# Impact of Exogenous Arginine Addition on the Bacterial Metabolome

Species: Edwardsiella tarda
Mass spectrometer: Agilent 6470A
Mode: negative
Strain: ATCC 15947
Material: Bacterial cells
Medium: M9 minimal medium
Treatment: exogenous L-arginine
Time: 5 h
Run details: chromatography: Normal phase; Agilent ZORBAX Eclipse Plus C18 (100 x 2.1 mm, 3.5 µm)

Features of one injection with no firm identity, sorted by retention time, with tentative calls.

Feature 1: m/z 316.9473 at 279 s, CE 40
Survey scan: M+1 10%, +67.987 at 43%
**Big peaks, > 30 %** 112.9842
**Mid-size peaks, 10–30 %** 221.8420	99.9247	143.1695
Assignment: Reads as inorganic or metal-containing ion.

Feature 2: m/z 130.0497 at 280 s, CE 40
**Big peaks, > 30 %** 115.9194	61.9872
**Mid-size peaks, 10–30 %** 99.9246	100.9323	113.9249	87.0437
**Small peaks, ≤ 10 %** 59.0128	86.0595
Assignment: Precursor loses C5H8 to 61.9872. The spectrum may be mixed.

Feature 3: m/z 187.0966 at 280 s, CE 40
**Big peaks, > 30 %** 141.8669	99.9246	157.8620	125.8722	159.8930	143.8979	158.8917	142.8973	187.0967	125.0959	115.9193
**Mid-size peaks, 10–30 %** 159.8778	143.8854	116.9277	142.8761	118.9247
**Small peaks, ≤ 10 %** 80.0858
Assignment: Tentative composition C9H15O4-. The call may need more than this one scan. Much of the strong signal is not assigned to this ion. The spectrum may be mixed.

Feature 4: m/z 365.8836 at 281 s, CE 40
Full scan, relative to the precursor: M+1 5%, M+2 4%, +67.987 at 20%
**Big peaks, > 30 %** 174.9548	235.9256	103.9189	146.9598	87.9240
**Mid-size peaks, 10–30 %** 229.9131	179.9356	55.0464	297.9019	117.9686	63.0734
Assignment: Reads as inorganic or metal-containing ion.

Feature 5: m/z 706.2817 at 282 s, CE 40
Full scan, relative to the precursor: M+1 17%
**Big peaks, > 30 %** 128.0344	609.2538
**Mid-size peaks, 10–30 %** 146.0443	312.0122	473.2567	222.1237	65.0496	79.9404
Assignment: Candidate ion formulas, none certain: C31H49NO15P- (80% of fragment height).

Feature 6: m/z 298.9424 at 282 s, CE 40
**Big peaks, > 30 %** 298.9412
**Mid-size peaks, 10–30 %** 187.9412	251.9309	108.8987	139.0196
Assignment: Reads as inorganic or metal-containing ion.

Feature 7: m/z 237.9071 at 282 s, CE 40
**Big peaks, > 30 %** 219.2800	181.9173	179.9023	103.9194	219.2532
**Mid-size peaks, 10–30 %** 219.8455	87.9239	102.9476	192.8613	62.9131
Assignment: Reads as inorganic or metal-containing ion. The spectrum may be mixed.

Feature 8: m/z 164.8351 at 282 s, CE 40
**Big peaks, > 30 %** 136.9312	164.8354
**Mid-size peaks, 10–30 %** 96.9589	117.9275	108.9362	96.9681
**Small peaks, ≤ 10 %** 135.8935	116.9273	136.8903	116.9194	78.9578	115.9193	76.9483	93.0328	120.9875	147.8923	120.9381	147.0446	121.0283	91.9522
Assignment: Reads as inorganic or metal-containing ion. The spectrum may be mixed.

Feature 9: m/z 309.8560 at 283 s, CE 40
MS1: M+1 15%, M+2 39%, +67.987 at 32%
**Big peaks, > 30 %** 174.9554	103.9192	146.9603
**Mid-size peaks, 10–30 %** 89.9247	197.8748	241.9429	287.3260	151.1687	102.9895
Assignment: Reads as inorganic or metal-containing ion.

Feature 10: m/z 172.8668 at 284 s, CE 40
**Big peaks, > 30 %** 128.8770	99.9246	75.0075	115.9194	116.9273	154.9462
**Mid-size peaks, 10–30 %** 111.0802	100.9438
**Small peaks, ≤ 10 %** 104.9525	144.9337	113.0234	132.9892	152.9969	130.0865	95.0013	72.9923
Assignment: Reads as inorganic or metal-containing ion. The spectrum may be mixed.

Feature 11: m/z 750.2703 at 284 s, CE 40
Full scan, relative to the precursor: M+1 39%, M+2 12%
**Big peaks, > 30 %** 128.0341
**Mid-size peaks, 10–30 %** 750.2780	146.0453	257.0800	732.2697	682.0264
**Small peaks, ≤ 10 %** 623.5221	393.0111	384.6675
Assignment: Candidate ion formulas, none certain: C46H40NO9- (62% of fragment height).

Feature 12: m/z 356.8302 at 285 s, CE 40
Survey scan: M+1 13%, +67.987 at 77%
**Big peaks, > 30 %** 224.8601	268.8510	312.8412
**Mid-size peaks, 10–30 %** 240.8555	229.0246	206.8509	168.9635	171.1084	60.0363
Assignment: Reads as inorganic or metal-containing ion.

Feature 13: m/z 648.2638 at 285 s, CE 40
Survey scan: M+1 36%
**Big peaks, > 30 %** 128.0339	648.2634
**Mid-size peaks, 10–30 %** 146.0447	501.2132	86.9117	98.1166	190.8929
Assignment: Candidate ion formulas, none certain: C25H47NO16P- (64% of fragment height).

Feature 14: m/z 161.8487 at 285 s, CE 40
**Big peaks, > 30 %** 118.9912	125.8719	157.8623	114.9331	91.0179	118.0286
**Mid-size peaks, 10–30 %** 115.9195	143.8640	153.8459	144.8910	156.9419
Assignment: Reads as inorganic or metal-containing ion. The spectrum may be mixed.

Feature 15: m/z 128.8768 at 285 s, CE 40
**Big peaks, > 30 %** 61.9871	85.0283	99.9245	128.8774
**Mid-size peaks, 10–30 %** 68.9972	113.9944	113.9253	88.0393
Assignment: Unknown. The spectrum may be mixed.

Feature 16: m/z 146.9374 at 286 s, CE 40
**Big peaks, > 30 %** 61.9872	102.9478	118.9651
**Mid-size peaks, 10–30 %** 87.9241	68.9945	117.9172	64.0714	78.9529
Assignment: Reads as inorganic or metal-containing ion. The spectrum may be mixed.
